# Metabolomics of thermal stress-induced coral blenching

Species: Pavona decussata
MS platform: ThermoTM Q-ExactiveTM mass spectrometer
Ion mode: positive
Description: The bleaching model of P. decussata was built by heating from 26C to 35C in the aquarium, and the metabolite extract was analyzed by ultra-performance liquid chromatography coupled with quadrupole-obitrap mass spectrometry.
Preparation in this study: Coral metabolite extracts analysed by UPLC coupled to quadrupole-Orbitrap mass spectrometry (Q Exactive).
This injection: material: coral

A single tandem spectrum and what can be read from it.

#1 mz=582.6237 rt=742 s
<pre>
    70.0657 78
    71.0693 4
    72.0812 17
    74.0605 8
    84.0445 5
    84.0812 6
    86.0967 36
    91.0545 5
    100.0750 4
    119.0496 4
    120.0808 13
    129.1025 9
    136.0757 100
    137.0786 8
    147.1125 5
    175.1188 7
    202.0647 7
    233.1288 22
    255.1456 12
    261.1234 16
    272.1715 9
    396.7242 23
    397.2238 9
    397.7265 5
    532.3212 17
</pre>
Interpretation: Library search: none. No confident formula. Low-mass fragments fit 136.0757 C8H10NO+, 129.1025 C6H13N2O+, 120.0808 C8H10N+, 86.0967 C5H12N+, 84.0812 C5H10N+, 74.0605 C3H8NO+, 72.0812 C4H10N+, 70.0657 C4H8N+. Possible markers: 136.0757 (tyrosine immonium), 86.0967 (leucine or isoleucine immonium), 70.0657 (proline immonium).
